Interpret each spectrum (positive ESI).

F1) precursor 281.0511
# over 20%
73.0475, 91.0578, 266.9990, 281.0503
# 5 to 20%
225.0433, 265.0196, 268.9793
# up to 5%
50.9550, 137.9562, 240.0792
Likely siloxane background ion. Estimated probability 0.95. Eluted at 3.8 min.

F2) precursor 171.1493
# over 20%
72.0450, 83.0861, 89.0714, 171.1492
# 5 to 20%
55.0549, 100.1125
Ion C9H19N2O+, likely [M+H]+ of C9H18N2O; structure open. Estimated probability 0.90. Eluted at 3.8 min.
Peaks: 55.0549 = C4H7+ | 72.0450 = C3H6NO+ | 83.0861 = C6H11+ | 89.0714 = C3H9N2O+ | 100.1125 = C6H14N+ | 171.1492 = C9H19N2O+ precursor
Candidates for C9H18N2O [M+H]+, with the chance of each: 3-Cyclohexyl-1,1-dimethylurea, CN(C)C(=O)NC1CCCCC1 (28%) | other (72%)

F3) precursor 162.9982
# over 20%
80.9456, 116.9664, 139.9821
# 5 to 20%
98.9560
Likely inorganic or metal-containing ion. Estimated probability 0.80. Eluted at 3.8 min.

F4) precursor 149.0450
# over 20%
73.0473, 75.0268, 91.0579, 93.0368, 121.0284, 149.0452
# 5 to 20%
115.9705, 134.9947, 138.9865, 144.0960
Ion formula probably C5H9O5+. A better scan would help confirm this. Some main peaks are unassigned, so the spectrum may be mixed. Eluted at 3.9 min.

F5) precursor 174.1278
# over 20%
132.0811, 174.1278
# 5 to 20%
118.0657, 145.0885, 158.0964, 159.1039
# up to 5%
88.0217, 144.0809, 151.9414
[M+H]+ of C12H15N, probably 2,2,4-Trimethyl-1,2-dihydroquinoline, CC1=CC(C)(C)Nc2ccccc21. Estimated probability 0.86. Eluted at 3.9 min.
Peaks: 118.0657 = C8H8N+ | 132.0811 = C9H10N+ | 144.0809 = C10H10N+ | 145.0885 = C10H11N+• | 158.0964 = C11H12N+ | 159.1039 = C11H13N+• | 174.1278 = C12H16N+ precursor
Candidates for C12H15N [M+H]+, with the chance of each: 2,2,4-Trimethyl-1,2-dihydroquinoline, CC1=CC(C)(C)Nc2ccccc21 (86%) | other (14%)

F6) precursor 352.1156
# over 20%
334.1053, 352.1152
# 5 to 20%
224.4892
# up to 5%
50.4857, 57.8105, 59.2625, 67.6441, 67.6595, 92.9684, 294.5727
Ion formula probably C18H19NNaO5+. This ion alone may not settle the call. Eluted at 4.0 min.

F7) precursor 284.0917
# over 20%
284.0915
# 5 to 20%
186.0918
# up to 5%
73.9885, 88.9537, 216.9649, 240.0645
Tentatively 4-oxo-4-(4-phenoxyanilino)but-2-enoic acid, O=C(O)C=CC(=O)Nc1ccc(Oc2ccccc2)cc1 (C16H13NO4, [M+H]+). Eluted at 4.0 min.

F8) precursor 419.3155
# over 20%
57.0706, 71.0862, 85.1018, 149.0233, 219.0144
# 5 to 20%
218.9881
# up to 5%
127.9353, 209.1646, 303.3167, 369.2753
Ion C26H43O4+, likely [M+H]+ of C26H42O4; structure open. Estimated probability 0.96. Eluted at 4.1 min.
Peaks: 57.0706 = C4H9+ | 71.0862 = C5H11+ | 85.1018 = C6H13+ | 149.0233 = C8H5O3+
Candidates for C26H42O4 [M+H]+, with the chance of each: Diisononyl phthalate, CC(C)CCCCCCOC(=O)c1ccccc1C(=O)OCCCCCCC(C)C (30%) | Bis(3,5,5-trimethylhexyl) phthalate, CC(CCOC(=O)c1ccccc1C(=O)OCCC(C)CC(C)(C)C)CC(C)(C)C (5%) | bis(2,4-dimethylheptyl) benzene-1,2-dicarboxylate, CCCC(C)CC(C)COC(=O)c1ccccc1C(=O)OCC(C)CC(C)CCC (3%) | other (62%)

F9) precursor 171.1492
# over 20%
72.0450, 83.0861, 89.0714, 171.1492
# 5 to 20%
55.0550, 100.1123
Ion C9H19N2O+, likely [M+H]+ of C9H18N2O; structure open. Estimated probability 0.90. Eluted at 4.1 min.
Peaks: 55.0550 = C4H7+ | 72.0450 = C3H6NO+ | 83.0861 = C6H11+ | 89.0714 = C3H9N2O+ | 100.1123 = C6H14N+ | 171.1492 = C9H19N2O+ precursor
Candidates for C9H18N2O [M+H]+, with the chance of each: 3-Cyclohexyl-1,1-dimethylurea, CN(C)C(=O)NC1CCCCC1 (28%) | other (72%)

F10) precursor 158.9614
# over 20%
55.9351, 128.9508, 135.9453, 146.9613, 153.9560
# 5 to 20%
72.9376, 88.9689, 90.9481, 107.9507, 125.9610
Likely inorganic or metal-containing ion. Estimated probability 0.80. Eluted at 4.1 min.

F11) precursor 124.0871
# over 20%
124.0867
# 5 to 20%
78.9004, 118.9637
The ion is C6H10N3+. A better scan would help confirm this. Eluted at 4.2 min.

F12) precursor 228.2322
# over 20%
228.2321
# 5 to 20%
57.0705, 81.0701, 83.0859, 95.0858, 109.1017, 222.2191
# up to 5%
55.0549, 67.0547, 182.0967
Ion C14H30NO+, likely [M+H]+ of C14H29NO; structure open. Estimated probability 0.78. Eluted at 4.3 min.
Peaks: 55.0549 = C4H7+ | 57.0705 = C4H9+ | 67.0547 = C5H7+ | 81.0701 = C6H9+ | 83.0859 = C6H11+ | 95.0858 = C7H11+ | 109.1017 = C8H13+ | 228.2321 = C14H30NO+ precursor

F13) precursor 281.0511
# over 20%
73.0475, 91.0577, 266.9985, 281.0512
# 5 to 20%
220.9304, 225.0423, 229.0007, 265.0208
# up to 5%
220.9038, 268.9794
Likely siloxane background ion. Estimated probability 0.95. Eluted at 4.4 min.

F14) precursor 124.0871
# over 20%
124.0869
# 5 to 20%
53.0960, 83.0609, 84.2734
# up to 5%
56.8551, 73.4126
The ion is C6H10N3+. A better scan would help confirm this. Eluted at 4.5 min.

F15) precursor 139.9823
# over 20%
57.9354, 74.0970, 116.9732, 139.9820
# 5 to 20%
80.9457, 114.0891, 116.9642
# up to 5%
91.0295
Likely inorganic or metal-containing ion. Estimated probability 0.80. Eluted at 4.6 min.

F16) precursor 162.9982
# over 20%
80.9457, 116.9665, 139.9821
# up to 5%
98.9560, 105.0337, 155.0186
Likely inorganic or metal-containing ion. Estimated probability 0.80. Eluted at 4.6 min.

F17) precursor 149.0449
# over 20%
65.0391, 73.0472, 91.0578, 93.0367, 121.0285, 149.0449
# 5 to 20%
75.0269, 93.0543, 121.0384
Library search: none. No confident formula. Eluted at 4.7 min.

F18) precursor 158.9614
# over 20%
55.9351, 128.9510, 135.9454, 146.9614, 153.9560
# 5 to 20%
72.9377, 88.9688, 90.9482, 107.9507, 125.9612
Likely inorganic or metal-containing ion. Estimated probability 0.80. Eluted at 4.7 min.

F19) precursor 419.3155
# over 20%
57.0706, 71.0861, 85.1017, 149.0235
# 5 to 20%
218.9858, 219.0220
Ion C26H43O4+, likely [M+H]+ of C26H42O4; structure open. Estimated probability 0.96. Eluted at 4.9 min.
Peaks: 57.0706 = C4H9+ | 71.0861 = C5H11+ | 85.1017 = C6H13+ | 149.0235 = C8H5O3+
Candidates for C26H42O4 [M+H]+, with the chance of each: Diisononyl phthalate, CC(C)CCCCCCOC(=O)c1ccccc1C(=O)OCCCCCCC(C)C (30%) | Bis(3,5,5-trimethylhexyl) phthalate, CC(CCOC(=O)c1ccccc1C(=O)OCCC(C)CC(C)(C)C)CC(C)(C)C (5%) | bis(2,4-dimethylheptyl) benzene-1,2-dicarboxylate, CCCC(C)CC(C)COC(=O)c1ccccc1C(=O)OCC(C)CC(C)CCC (3%) | other (62%)

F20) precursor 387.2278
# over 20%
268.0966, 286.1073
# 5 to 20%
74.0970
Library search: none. Candidate ion formulas, none certain: C22H31N2O4+ 0.29. Eluted at 5.0 min.

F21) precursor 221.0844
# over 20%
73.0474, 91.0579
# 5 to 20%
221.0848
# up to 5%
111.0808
Likely metal adduct ion. A better scan would help confirm this. Estimated probability 0.95. Eluted at 5.0 min.

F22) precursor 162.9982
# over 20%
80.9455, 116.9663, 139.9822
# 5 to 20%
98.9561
Likely inorganic or metal-containing ion. Estimated probability 0.80. Eluted at 5.0 min.

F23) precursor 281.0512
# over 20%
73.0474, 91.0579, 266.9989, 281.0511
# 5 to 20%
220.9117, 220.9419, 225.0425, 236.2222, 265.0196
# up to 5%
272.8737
Likely siloxane background ion. Estimated probability 0.95. Eluted at 5.1 min.

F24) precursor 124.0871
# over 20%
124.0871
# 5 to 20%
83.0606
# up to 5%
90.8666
The ion is C6H10N3+. A better scan would help confirm this. Estimated probability 0.98. Eluted at 5.1 min.
Peaks: 83.0606 = C4H7N2+ | 124.0871 = C6H10N3+ precursor

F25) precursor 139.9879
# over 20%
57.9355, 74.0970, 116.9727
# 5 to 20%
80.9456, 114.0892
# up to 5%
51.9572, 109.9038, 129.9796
Likely inorganic or metal-containing ion. Estimated probability 0.80. Eluted at 5.2 min.

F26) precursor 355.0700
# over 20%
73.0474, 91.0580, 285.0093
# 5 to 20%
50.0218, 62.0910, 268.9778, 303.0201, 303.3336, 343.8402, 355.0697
Likely siloxane background ion. Estimated probability 0.95. Eluted at 5.2 min.

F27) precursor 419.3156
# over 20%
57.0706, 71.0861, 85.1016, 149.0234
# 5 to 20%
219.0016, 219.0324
Ion C26H43O4+, likely [M+H]+ of C26H42O4; structure open. Estimated probability 0.97. Eluted at 5.3 min.
Peaks: 57.0706 = C4H9+ | 71.0861 = C5H11+ | 85.1016 = C6H13+ | 149.0234 = C8H5O3+
Candidates for C26H42O4 [M+H]+, with the chance of each: Diisononyl phthalate, CC(C)CCCCCCOC(=O)c1ccccc1C(=O)OCCCCCCC(C)C (30%) | Bis(3,5,5-trimethylhexyl) phthalate, CC(CCOC(=O)c1ccccc1C(=O)OCCC(C)CC(C)(C)C)CC(C)(C)C (5%) | bis(2,4-dimethylheptyl) benzene-1,2-dicarboxylate, CCCC(C)CC(C)COC(=O)c1ccccc1C(=O)OCC(C)CC(C)CCC (3%) | other (62%)

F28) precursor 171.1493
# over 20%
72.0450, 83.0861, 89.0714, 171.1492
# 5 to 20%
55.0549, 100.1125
Ion C9H19N2O+, likely [M+H]+ of C9H18N2O; structure open. Estimated probability 0.90. Eluted at 5.3 min.
Peaks: 55.0549 = C4H7+ | 72.0450 = C3H6NO+ | 83.0861 = C6H11+ | 89.0714 = C3H9N2O+ | 100.1125 = C6H14N+ | 171.1492 = C9H19N2O+ precursor
Candidates for C9H18N2O [M+H]+, with the chance of each: 3-Cyclohexyl-1,1-dimethylurea, CN(C)C(=O)NC1CCCCC1 (28%) | other (72%)

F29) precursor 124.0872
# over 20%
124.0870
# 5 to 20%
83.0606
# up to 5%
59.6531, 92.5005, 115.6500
The ion is C6H10N3+. A better scan would help confirm this. Eluted at 5.4 min.

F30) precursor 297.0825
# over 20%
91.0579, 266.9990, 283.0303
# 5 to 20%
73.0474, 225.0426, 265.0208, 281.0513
Probably not a sample metabolite as such: iron adduct ion, FeC10H25O4S+. Estimated probability 0.68. Eluted at 5.4 min.

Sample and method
MS platform: Q Exactive HF
Study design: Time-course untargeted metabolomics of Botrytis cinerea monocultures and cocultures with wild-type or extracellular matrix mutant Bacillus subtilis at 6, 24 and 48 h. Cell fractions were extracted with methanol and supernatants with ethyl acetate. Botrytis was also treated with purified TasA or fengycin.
Sample metadata: method: C18 LC-MS positive mode, Q Exactive HF, DDA; run type: blank
Study: Botrytis-Bacillus - Interaction
